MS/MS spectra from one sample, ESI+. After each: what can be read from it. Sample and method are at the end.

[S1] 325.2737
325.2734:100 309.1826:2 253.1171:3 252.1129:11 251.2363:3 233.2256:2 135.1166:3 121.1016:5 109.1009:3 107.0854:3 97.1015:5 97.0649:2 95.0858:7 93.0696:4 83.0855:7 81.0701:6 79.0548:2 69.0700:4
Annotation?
Composition C20H37O3+; not identified further. A better scan would help confirm this. tR 900 s.
Peak assignments: 69.0700 C5H9+ | 79.0548 C6H7+ | 81.0701 C6H9+ | 83.0855 C6H11+ | 93.0696 C7H9+ | 95.0858 C7H11+ | 97.0649 C6H9O+ | 97.1015 C7H13+ | 107.0854 C8H11+ | 109.1009 C8H13+ | 121.1016 C9H13+ | 135.1166 C10H15+ | 233.2256 C17H29+ | 251.2363 C17H31O+ | 325.2734 C20H37O3+ (precursor)

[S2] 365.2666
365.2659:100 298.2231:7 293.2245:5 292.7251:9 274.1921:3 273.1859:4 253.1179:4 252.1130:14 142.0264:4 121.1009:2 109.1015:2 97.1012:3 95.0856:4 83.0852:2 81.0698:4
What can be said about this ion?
Composition C20H38NaO4+; not identified further. This ion alone may not settle the call. tR 903 s.

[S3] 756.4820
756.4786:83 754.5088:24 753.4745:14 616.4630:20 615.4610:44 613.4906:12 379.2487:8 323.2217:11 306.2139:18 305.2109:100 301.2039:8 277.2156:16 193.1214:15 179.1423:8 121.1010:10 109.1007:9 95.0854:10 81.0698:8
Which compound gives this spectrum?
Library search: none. No formula scored well. Low-mass fragments fit 121.1010 C9H13+, 109.1007 C8H13+, 95.0854 C7H11+, 81.0698 C6H9+. tR 928 s.

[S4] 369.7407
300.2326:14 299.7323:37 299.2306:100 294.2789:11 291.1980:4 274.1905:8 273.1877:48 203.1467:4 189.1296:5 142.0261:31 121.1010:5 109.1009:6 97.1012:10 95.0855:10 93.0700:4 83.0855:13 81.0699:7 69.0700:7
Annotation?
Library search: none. No formula scored well. Low-mass fragments fit 121.1010 C9H13+, 109.1009 C8H13+, 97.1012 C7H13+, 95.0855 C7H11+, 83.0855 C6H11+, 81.0699 C6H9+, 69.0700 C5H9+. tR 929 s.

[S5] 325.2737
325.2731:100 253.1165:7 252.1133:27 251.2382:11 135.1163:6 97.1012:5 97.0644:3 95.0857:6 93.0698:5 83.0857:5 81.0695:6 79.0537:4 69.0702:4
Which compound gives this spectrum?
Ion formula probably C20H37O3+. This ion alone may not settle the call. tR 929 s.

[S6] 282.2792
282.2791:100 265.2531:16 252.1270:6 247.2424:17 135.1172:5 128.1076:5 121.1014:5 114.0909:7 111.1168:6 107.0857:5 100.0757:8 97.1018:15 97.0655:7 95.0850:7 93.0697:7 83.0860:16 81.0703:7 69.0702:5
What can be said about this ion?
Likely formula C18H35NO ([M+H]+, ion C18H36NO+). Likely class: Fatty Acyls. tR 951 s.
Peak assignments: 69.0702 C5H9+ | 81.0703 C6H9+ | 83.0860 C6H11+ | 93.0697 C7H9+ | 95.0850 C7H11+ | 97.0655 C6H9O+ | 97.1018 C7H13+ | 100.0757 C5H10NO+ | 107.0857 C8H11+ | 111.1168 C8H15+ | 114.0909 C6H12NO+ | 121.1014 C9H13+ | 128.1076 C7H14NO+ | 135.1172 C10H15+ | 247.2424 C18H31+ | 265.2531 C18H33O+ | 282.2791 C18H36NO+ (precursor)

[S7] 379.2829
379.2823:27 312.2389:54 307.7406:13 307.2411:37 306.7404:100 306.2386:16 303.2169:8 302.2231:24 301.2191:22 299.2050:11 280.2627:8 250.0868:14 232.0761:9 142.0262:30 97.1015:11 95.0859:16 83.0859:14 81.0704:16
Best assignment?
Ion formula probably C21H40NaO4+. This ion alone may not settle the call. Some main peaks are unassigned, so the spectrum may be mixed. tR 966 s.

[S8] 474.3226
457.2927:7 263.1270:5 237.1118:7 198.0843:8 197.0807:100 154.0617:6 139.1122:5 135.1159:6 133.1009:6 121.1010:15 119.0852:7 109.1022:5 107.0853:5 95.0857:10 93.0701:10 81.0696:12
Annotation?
Ion formula probably C28H44NO5+. A better scan would help confirm this. tR 967 s.
Peak assignments: 81.0696 C6H9+ | 93.0701 C7H9+ | 95.0857 C7H11+ | 107.0853 C8H11+ | 119.0852 C9H11+ | 121.1010 C9H13+ | 133.1009 C10H13+ | 135.1159 C10H15+ | 139.1122 C9H15O+ | 197.0807 C10H13O4+ | 237.1118 C13H17O4+ | 263.1270 C15H19O4+

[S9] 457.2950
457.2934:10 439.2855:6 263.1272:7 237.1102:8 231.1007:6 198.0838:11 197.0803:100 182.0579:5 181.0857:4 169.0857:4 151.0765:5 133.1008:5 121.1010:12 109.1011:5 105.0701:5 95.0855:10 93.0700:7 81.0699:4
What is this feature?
Ion formula probably C28H41O5+. This ion alone may not settle the call. tR 968 s.
Peak assignments: 81.0699 C6H9+ | 93.0700 C7H9+ | 95.0855 C7H11+ | 105.0701 C8H9+ | 109.1011 C8H13+ | 121.1010 C9H13+ | 133.1008 C10H13+ | 169.0857 C9H13O3+ | 181.0857 C10H13O3+ | 197.0803 C10H13O4+ | 231.1007 C14H15O3+ | 263.1272 C15H19O4+ | 439.2855 C28H39O4+ | 457.2934 C28H41O5+ (precursor)

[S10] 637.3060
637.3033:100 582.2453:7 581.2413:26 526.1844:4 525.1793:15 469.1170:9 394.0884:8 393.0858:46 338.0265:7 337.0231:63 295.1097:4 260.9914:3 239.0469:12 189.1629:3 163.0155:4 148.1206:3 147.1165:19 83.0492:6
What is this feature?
Ion formula probably C33H51O8P2+. tR 1003 s.
Peak assignments: 83.0492 C5H7O+ | 147.1165 C11H15+ | 163.0155 C5H8O4P+ | 189.1629 C14H21+ | 239.0469 C11H12O4P+ | 260.9914 C5H11O8P2+ | 295.1097 C15H20O4P+ | 337.0231 C11H15O8P2+ | 393.0858 C15H23O8P2+ | 469.1170 C21H27O8P2+ | 525.1793 C25H35O8P2+ | 581.2413 C29H43O8P2+ | 637.3033 C33H51O8P2+ (precursor)
Possible structures for C33H50O8P2 [M+H]+ (probability): CC(C)(C)c1ccc(OP2(=O)OCC3(CO2)COP(=O)(Oc2ccc(C(C)(C)C)cc2C(C)(C)C)OC3)c(C(C)(C)C)c1: 47% | none of these: 53%

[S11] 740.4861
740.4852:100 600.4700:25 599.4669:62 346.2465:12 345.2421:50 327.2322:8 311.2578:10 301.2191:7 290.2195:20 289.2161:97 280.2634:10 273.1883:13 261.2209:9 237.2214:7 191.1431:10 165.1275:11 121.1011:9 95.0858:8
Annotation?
Ion formula probably C40H71NO9P+. tR 1008 s.
Peak assignments: 95.0858 C7H11+ | 121.1011 C9H13+ | 165.1275 C11H17O+ | 191.1431 C13H19O+ | 237.2214 C16H29O+ | 261.2209 C18H29O+ | 280.2634 C18H34NO+ | 289.2161 C19H29O2+ | 311.2578 C19H35O3+ | 327.2322 C22H31O2+ | 345.2421 C22H33O3+ | 599.4669 C38H63O5+ | 740.4852 C40H71NO9P+ (precursor)

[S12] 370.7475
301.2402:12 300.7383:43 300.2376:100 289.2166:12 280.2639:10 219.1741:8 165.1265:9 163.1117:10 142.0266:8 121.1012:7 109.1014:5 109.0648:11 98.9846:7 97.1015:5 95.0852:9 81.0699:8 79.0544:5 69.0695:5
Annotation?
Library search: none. No formula scored well. Low-mass fragments fit 163.1117 C11H15O+, 121.1012 C9H13+, 109.1014 C8H13+, 109.0648 C7H9O+, 97.1015 C7H13+, 95.0852 C7H11+, 81.0699 C6H9+. tR 1008 s.

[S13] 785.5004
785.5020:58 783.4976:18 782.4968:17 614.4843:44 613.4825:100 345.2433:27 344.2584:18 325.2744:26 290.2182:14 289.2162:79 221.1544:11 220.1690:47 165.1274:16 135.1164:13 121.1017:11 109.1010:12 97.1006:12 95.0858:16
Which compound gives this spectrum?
Likely formula C40H74O13 ([M+Na]+, ion C40H74NaO13+). A better scan would help confirm this. tR 1027 s.
Peak assignments: 95.0858 C7H11+ | 97.1006 C7H13+ | 109.1010 C8H13+ | 121.1017 C9H13+ | 135.1164 C10H15+ | 165.1274 C11H17O+ | 221.1544 C14H21O2+ | 289.2162 C19H29O2+ | 325.2744 C20H37O3+ | 345.2433 C22H33O3+ | 613.4825 C39H65O5+
Possible structures for C40H74O13 [M+Na]+ (probability): CCCCCCCCCCCC(CC(=O)O)OC(=O)CC(CCCCCCCCCCC)OC1OC(C)C(O)C(O)C1OC1OC(C)C(O)C(O)C1O: 44% | none of these: 56%

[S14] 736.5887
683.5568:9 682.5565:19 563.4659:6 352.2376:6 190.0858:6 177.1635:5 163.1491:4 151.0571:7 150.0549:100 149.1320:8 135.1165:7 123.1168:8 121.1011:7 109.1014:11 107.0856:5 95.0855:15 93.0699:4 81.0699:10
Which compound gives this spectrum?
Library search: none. Formula candidates: C47H78NO5+ (83% of fragment height). Neutral losses: 3 H2O to 682.5565. Low-mass fragments fit 149.1320 C11H17+, 135.1165 C10H15+, 123.1168 C9H15+, 121.1011 C9H13+, 109.1014 C8H13+, 95.0855 C7H11+, 81.0699 C6H9+. tR 1039 s.

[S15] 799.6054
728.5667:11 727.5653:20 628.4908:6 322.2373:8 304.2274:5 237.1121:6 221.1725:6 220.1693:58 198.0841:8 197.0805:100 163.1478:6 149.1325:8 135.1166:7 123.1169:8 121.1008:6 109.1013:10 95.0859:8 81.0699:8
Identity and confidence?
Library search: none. No formula scored well. Low-mass fragments fit 163.1478 C12H19+, 149.1325 C11H17+, 135.1166 C10H15+, 123.1169 C9H15+, 121.1008 C9H13+, 109.1013 C8H13+, 95.0859 C7H11+, 81.0699 C6H9+. tR 1041 s.

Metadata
Sample origin: Pseudoalteromonas
Instrument: impact II
Material: bacterial culture from coral isolate
Extract: dried (lyophilized) material
